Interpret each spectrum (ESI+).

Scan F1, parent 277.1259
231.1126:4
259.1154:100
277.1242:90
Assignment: Losses from the precursor: H2O to 259.1154. Tentative formulas, best first: C16H21O2S+ 0.85. tR 128 s.

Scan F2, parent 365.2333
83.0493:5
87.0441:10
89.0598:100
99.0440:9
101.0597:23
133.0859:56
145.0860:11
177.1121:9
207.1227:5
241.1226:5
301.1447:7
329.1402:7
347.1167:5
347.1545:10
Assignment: By mass alone: 145.0860 C7H13O3+, 133.0859 C6H13O3+, 101.0597 C5H9O2+, 99.0440 C5H7O2+, 89.0598 C4H9O2+, 87.0441 C4H7O2+, 83.0493 C5H7O+. Possible markers: 133.0859 (polyethylene glycol unit), 89.0598 (polyethylene glycol unit). Tentative formulas, best first: C21H33O5+ 0.15. tR 261 s.

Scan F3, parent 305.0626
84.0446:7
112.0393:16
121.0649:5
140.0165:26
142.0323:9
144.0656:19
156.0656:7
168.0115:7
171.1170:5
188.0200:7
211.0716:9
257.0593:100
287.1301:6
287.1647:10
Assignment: Tentative composition C11H17N2O4S2+. A better scan would help confirm this. Confidence 0.89. tR 369 s.
Peak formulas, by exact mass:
84.0446 = C4H6NO+
112.0393 = C5H6NO2+
121.0649 = C8H9O+
140.0165 = C6H6NOS+
142.0323 = C6H8NOS+
144.0656 = C6H10NO3+
156.0656 = C7H10NO3+
168.0115 = C7H6NO2S+
188.0200 = C7H10NOS2+
211.0716 = C9H11N2O4+ (loss of C2H6S2)
257.0593 = C10H13N2O4S+ (loss of CH4S)

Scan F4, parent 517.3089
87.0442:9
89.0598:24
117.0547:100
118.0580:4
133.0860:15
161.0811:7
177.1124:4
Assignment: By mass alone: 161.0811 C7H13O4+, 133.0860 C6H13O3+, 117.0547 C5H9O3+, 89.0598 C4H9O2+, 87.0442 C4H7O2+. Possible markers: 89.0598 (polyethylene glycol unit). tR 405 s.

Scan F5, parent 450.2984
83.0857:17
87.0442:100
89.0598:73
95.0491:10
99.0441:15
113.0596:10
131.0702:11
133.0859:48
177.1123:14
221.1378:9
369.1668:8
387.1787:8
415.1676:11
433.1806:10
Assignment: By mass alone: 133.0859 C6H13O3+, 131.0702 C6H11O3+, 113.0596 C6H9O2+, 99.0441 C5H7O2+, 95.0491 C6H7O+, 89.0598 C4H9O2+, 87.0442 C4H7O2+, 83.0857 C6H11+. Possible markers: 133.0859 (polyethylene glycol unit), 89.0598 (polyethylene glycol unit). Tentative formulas, best first: C22H45NO6P+ 0.16. tR 423 s.

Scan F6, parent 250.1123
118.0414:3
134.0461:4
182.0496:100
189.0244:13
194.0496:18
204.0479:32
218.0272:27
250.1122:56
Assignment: [M+H]+ of C11H15N5S; best candidate, uncertain: N-(3-methylbut-2-enyl)-2-methylsulfanyl-7H-purin-6-amine, CSc1nc(NCC=C(C)C)c2[nH]cnc2n1. Confidence 0.60. tR 433 s.
Peak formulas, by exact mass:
134.0461 = C5H4N5+
182.0496 = C6H8N5S+ (loss of C5H8)
194.0496 = C7H8N5S+ (loss of C4H8)
250.1122 = C11H16N5S+ (precursor)
Ranked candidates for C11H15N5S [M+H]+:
N-(3-methylbut-2-enyl)-2-methylsulfanyl-7H-purin-6-amine, CSc1nc(NCC=C(C)C)c2[nH]cnc2n1 0.60
something else 0.40

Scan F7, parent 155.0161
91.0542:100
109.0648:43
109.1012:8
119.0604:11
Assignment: Likely p-Toluenesulfonic acid, Cc1ccc(S(=O)(=O)O)cc1 or a close isomer (C7H8O3S, [M+H-H2O]+). Class: Benzene and substituted derivatives. Confidence 0.70. tR 438 s.
Peak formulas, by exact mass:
91.0542 = C7H7+ (loss of O2S)
Ranked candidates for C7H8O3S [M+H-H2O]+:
p-Toluenesulfonic acid, Cc1ccc(S(=O)(=O)O)cc1 0.39
3-methylbenzenesulfonic acid, Cc1cccc(S(=O)(=O)O)c1 0.07
something else 0.54

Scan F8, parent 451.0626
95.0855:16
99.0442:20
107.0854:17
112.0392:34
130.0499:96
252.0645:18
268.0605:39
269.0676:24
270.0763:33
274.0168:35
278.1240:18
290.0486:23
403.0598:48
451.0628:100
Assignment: Losses from the precursor: CH4S to 403.0598. Tentative formulas, best first: C19H19N2O7S2+ 0.62. The first would be C19H18N2O7S2 as [M+H]+. Assuming C19H19N2O7S2+: assigned ions: 403.0598 C18H15N2O7S+, 290.0486 C14H12NO4S+, 274.0168 C13H8NO4S+, 270.0763 C15H12NO4+, 268.0605 C15H10NO4+, 130.0499 C5H8NO3+, 112.0392 C5H6NO2+, 107.0854 C8H11+, 99.0442 C5H7O2+, 95.0855 C7H11+. tR 475 s.

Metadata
Source given for the study: environmental samples
Mass spectrometer: Q Exactive
Preparation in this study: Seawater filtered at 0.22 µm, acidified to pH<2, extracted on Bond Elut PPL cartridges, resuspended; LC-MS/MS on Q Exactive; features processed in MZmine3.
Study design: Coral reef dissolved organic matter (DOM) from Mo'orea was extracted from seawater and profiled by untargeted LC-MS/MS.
Setting: coral reef, Mo'orea
Method: Q Exactive LC-MS/MS, PPL extract
Material: seawater DOM (PPL extract)
Project: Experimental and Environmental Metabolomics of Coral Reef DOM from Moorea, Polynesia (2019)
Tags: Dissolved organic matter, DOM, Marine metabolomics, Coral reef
